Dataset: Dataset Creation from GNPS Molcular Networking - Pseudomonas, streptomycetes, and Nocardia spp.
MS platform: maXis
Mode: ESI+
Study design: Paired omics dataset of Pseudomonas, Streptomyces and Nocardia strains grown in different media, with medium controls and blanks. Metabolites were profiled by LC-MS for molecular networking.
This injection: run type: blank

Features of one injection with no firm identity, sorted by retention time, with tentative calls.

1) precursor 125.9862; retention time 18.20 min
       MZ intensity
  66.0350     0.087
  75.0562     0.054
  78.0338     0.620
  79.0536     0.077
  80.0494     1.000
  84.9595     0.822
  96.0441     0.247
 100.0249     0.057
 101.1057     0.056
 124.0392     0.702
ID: No formula scored well. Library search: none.

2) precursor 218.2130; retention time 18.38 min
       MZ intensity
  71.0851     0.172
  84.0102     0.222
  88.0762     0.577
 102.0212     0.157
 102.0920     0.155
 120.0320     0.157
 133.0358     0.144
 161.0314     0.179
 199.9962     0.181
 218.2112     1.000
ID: Fragments with one fitting formula: 102.0920 C5H12NO+, 88.0762 C4H10NO+. No formula scored well. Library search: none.

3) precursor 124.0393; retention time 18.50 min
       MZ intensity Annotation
  60.9873     0.089
  64.9775     0.111
  78.0341     0.620 C5H4N+ loss of CH2O2
  80.0499     1.000 C5H6N+ loss of CO2
  84.9597     0.570
  96.0442     0.130 C5H6NO+ loss of CO
 104.0091     0.076
 105.0708     0.136
 122.0975     0.138
 124.0404     0.803 precursor
ID: Ion C6H6NO2+, likely [M+H]+ of C6H5NO2; structure open.
Possible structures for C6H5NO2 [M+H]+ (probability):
nicotinic acid, O=C(O)c1cccnc1 18%
other 82%

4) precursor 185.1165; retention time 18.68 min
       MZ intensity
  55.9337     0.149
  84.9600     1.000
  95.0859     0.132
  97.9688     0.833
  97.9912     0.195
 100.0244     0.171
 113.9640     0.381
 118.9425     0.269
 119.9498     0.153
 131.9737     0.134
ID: Tentative composition C10H17O3+. Much of the strong signal is not assigned to this ion.

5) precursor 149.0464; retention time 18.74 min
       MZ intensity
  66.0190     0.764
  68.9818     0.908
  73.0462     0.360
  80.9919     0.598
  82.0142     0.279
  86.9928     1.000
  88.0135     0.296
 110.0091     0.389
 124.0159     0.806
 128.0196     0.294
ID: No formula scored well. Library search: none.

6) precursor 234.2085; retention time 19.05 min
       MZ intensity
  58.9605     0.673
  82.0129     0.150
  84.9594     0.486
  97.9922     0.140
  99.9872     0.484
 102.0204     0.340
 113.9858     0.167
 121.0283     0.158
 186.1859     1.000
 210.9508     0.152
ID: No formula scored well. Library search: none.

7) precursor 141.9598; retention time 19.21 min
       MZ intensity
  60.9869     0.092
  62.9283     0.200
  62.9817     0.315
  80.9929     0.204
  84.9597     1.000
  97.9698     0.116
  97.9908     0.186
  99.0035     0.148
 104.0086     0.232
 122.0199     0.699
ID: Mass differences fit CO2 to 97.9698. No formula scored well. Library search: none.

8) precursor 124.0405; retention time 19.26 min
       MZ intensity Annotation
  78.0340     0.762 C5H4N+ loss of CH2O2
  79.0360     0.151
  80.0495     0.958 C5H6N+ loss of CO2
  80.9923     0.112
  84.9599     1.000
  96.0449     0.187 C5H6NO+ loss of CO
 105.0452     0.106
 105.0707     0.105
 122.0974     0.244
 124.0398     0.960 precursor
ID: Ion C6H6NO2+, likely [M+H]+ of C6H5NO2; structure open.

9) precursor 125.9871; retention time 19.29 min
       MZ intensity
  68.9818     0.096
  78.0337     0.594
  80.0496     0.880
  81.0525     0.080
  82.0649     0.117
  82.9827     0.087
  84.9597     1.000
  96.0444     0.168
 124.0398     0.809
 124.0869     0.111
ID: No formula scored well. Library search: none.

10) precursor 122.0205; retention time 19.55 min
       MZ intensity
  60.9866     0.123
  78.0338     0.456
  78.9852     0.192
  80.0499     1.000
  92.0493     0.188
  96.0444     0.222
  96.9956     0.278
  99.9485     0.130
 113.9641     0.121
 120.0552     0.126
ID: No formula scored well. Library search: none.

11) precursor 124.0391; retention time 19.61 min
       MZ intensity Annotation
  67.0543     0.110
  78.0340     0.719 C5H4N+ loss of CH2O2
  80.0495     1.000 C5H6N+ loss of CO2
  84.9597     0.933
  90.9472     0.085
  96.0439     0.348 C5H6NO+ loss of CO
 105.0692     0.093
 122.0202     0.096
 122.0964     0.135
 124.0404     0.617 precursor
ID: Ion C6H6NO2+, likely [M+H]+ of C6H5NO2; structure open.
Possible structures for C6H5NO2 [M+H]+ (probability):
nicotinic acid, O=C(O)c1cccnc1 18%
other 82%

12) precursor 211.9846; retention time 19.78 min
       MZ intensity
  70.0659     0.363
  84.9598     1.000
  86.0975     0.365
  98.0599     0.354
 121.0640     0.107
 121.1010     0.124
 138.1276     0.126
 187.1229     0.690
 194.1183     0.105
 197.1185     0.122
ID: No formula scored well. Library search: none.

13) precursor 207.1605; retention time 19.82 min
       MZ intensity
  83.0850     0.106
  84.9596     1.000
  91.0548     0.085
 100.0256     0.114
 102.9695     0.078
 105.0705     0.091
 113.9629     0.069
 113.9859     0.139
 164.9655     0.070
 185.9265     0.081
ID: No formula scored well. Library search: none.

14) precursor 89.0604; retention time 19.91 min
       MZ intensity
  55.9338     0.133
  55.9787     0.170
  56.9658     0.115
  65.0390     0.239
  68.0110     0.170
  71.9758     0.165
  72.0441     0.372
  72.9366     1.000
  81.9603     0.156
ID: No formula scored well. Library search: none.

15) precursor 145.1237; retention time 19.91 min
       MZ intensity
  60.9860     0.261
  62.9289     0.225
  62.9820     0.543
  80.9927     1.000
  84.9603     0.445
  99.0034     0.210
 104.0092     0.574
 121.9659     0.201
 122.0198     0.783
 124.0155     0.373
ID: No formula scored well. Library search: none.
